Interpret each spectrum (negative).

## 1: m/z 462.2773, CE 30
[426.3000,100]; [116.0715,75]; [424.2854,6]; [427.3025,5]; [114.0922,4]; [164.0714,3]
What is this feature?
Ion formula probably C27H41ClNO3-. Eluted at 6.4 min.
Peak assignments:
  426.3000 C27H40NO3- (loss of HCl)
  116.0715 C5H10NO2-

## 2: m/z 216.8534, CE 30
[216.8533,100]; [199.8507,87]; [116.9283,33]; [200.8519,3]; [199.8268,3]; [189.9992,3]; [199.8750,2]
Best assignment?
Likely inorganic or metal-containing ion. Eluted at 6.4 min.

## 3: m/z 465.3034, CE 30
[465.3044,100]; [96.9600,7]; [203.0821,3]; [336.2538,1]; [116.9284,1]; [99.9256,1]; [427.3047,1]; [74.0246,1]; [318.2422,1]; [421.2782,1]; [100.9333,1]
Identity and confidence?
Tentatively cholesterol sulfate, CC(C)CCCC(C)C1CCC2C3CC=C4CC(OS(=O)(=O)O)CCC4(C)C3CCC12C or a related isomer (C27H46O4S, [M-H]-). Eluted at 6.4 min.

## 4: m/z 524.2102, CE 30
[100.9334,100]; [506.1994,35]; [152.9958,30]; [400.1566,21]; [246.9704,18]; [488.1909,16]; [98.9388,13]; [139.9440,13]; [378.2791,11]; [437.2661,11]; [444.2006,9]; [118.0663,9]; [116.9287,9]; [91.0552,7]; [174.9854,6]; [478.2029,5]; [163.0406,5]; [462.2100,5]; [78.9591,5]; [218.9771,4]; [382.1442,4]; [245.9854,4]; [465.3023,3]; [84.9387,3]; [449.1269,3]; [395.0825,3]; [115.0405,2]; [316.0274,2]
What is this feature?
Precursor loses H2O to 506.1994. Eluted at 6.4 min.

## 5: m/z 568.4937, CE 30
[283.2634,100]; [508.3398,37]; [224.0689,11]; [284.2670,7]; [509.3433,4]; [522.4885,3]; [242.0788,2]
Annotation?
Ion formula probably C34H66NO5-. This ion alone may not settle the call. The spectrum may be mixed. Eluted at 6.4 min.
Peak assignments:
  283.2634 C18H35O2-

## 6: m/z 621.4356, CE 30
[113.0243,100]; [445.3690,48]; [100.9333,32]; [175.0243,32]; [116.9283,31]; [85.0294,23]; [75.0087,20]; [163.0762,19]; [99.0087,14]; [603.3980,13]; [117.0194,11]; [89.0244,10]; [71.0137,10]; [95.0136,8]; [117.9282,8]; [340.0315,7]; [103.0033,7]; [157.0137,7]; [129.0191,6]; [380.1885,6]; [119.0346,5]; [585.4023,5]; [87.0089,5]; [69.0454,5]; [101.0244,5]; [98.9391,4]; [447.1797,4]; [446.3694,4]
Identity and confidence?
Ion formula probably C36H61O8-. Eluted at 6.4 min.
Peak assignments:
  445.3690 C29H49O3- (loss of C7H12O5)
  175.0243 C6H7O6-
  163.0762 C10H11O2-
  157.0137 C6H5O5-
  129.0191 C5H5O4-
  119.0346 C4H7O4-
  117.0194 C4H5O4-
  113.0243 C5H5O3-
  103.0033 C3H3O4-
  101.0244 C4H5O3-
  99.0087 C4H3O3-
  95.0136 C5H3O2-
  89.0244 C3H5O3-
  87.0089 C3H3O3-
  85.0294 C4H5O2-
  75.0087 C2H3O3-
  71.0137 C3H3O2-

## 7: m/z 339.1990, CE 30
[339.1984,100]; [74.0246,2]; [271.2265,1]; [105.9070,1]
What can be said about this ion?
Ion formula probably C19H31O3S-. This scan alone may not settle the call. Eluted at 6.4 min.

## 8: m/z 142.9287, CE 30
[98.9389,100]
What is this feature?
Likely inorganic or metal-containing ion. This scan alone may not settle the call. Eluted at 6.4 min.

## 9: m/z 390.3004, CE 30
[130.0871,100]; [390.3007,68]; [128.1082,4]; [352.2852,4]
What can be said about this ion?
Tentatively the lipid FA 18:3 amide of leucine (C24H41NO3, [M-H]-). Eluted at 6.4 min.
Peak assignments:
  390.3007 C24H40NO3- (precursor)
  130.0871 C6H12NO2-
  128.1082 C7H14NO-

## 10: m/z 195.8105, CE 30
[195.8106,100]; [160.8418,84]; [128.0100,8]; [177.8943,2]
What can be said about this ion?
Likely inorganic or metal-containing ion. This scan alone may not settle the call. Eluted at 6.5 min.

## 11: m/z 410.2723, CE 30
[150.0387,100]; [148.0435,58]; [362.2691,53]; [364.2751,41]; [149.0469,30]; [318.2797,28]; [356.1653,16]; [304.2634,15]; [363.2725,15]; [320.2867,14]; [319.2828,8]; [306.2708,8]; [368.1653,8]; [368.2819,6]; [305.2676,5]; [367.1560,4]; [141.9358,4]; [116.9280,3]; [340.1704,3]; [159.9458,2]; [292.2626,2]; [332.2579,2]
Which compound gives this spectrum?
Ion formula probably C23H40NO3S-. Eluted at 6.5 min.
Peak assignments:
  362.2691 C22H36NO3- (loss of CH4S)
  318.2797 C21H36NO- (loss of C2H4O2S)
  304.2634 C20H34NO- (loss of C3H6O2S)
  150.0387 C8H8NS-
  148.0435 C5H10NO2S-

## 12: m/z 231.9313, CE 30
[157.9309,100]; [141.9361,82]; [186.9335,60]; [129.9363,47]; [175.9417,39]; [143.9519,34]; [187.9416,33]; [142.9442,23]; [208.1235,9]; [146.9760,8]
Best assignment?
Likely inorganic or metal-containing ion. Eluted at 6.5 min.

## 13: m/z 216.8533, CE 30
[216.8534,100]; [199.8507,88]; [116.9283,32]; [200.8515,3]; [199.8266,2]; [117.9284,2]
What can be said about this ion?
Likely inorganic or metal-containing ion. Eluted at 6.5 min.

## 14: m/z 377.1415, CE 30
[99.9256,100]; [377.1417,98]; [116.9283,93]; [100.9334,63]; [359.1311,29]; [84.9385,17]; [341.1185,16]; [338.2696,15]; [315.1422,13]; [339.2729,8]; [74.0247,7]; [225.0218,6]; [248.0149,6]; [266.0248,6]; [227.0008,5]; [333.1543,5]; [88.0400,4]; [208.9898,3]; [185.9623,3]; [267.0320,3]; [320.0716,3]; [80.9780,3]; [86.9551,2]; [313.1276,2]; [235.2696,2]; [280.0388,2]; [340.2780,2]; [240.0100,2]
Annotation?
Precursor loses H2O to 359.1311. Eluted at 6.5 min.

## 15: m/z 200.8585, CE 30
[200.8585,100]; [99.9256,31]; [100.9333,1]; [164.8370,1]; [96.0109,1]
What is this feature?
Likely inorganic or metal-containing ion. Eluted at 6.5 min.

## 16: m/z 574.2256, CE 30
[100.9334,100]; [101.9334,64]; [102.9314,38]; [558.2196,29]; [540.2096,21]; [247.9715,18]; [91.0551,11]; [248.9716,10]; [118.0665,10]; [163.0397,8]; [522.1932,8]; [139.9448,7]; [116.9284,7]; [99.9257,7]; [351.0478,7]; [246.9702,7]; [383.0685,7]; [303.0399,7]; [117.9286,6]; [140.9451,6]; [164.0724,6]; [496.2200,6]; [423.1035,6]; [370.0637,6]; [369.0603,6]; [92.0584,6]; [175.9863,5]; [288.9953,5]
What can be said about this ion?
No annotation. Eluted at 6.5 min.

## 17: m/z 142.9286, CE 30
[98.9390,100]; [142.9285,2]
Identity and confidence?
Likely inorganic or metal-containing ion. This scan alone may not settle the call. Eluted at 6.5 min.

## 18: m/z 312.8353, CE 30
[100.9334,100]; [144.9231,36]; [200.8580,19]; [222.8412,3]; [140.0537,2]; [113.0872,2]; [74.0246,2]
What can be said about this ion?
Likely inorganic or metal-containing ion. Eluted at 6.5 min.

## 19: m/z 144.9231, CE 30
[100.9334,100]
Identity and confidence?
Likely inorganic or metal-containing ion. This scan alone may not settle the call. Eluted at 6.5 min.

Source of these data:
Sample origin: Mus musculus
Mass spectrometer: Thermo Orbitrap Exploris 120
Sample: material: ileal contents; extract: 80% methanol-water; time: 8 weeks; treatment: saline control (gavage); strain: C57BL/6J; dose: 0 mg/kg
Title: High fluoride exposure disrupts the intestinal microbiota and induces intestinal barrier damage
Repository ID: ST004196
